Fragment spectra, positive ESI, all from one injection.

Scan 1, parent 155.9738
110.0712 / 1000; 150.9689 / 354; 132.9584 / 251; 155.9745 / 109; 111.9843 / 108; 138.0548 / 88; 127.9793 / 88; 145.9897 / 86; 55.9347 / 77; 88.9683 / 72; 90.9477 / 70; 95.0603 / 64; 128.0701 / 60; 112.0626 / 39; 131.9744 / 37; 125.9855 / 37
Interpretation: Reads as inorganic or metal-containing ion. (p = 0.80). Retention time: 127 s.

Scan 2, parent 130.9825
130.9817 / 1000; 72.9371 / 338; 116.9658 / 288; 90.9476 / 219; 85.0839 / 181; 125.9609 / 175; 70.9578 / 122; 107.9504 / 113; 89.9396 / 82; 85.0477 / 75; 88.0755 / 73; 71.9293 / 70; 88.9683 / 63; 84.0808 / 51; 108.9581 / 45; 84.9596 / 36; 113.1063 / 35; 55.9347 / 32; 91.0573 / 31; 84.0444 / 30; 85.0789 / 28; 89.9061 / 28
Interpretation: Reads as inorganic or metal-containing ion. (p = 0.80). Retention time: 122 s.

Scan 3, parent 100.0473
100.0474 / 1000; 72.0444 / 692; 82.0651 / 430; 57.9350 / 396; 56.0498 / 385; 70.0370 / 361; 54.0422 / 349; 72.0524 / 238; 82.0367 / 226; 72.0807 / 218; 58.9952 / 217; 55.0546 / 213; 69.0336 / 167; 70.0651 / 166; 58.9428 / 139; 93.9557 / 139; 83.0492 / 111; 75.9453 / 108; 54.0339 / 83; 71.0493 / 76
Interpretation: Neutral losses: H2O to 82.0367, CO to 72.0524, CH2O to 70.0370, CH2O2 to 54.0422. No formula scored well. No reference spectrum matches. Retention time: 126 s.

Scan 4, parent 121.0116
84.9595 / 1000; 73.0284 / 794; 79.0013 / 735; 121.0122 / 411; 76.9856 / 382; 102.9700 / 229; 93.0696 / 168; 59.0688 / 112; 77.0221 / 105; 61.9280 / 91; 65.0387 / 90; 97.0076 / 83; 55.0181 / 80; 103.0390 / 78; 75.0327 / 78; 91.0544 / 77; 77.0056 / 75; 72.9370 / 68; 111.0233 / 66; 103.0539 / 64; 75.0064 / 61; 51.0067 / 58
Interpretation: Neutral losses: C2H2O to 79.0013, CO2 to 77.0221. By mass alone: 73.0284 C3H5O2+. No formula scored well. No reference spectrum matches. Retention time: 122 s.

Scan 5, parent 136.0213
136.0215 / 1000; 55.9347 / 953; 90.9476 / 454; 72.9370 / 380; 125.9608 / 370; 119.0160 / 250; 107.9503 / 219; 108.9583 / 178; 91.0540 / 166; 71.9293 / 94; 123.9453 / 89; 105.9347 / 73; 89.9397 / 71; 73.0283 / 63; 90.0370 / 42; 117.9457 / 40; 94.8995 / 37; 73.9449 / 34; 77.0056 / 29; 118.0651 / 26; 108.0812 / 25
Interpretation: Reads as inorganic or metal-containing ion. (p = 0.80). Retention time: 121 s.

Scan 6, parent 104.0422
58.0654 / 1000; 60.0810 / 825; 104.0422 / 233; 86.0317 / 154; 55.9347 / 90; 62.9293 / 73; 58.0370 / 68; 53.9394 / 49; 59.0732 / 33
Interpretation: Neutral losses: H2O to 86.0317. Best ion formula, uncertain: C4H7O3+. The selected precursor is its M+1 isotope peak. Retention time: 124 s.

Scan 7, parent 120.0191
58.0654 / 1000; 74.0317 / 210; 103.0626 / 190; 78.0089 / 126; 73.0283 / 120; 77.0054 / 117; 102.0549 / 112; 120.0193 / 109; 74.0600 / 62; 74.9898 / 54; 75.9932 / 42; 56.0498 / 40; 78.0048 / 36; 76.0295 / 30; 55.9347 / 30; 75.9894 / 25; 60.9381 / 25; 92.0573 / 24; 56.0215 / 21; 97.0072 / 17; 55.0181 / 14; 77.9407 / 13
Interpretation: Neutral losses: C2H2O to 78.0089. No formula scored well. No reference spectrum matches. Retention time: 122 s.

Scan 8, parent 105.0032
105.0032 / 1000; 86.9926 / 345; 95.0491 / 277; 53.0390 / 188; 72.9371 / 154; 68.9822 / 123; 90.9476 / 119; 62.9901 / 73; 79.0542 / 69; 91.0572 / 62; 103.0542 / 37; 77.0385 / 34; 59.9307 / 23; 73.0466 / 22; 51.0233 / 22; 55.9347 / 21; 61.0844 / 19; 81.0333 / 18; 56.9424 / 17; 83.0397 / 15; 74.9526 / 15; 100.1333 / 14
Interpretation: Neutral losses: H2O to 86.9926, 2 H2O to 68.9822. No formula scored well. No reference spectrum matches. Retention time: 123 s.

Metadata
Organism: Homo sapiens
Material: plasma (reference material SRM 1950)
Method: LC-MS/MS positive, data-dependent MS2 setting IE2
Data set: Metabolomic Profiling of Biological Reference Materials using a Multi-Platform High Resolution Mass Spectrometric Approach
Keywords: Metabolomics, Biofluid
MassIVE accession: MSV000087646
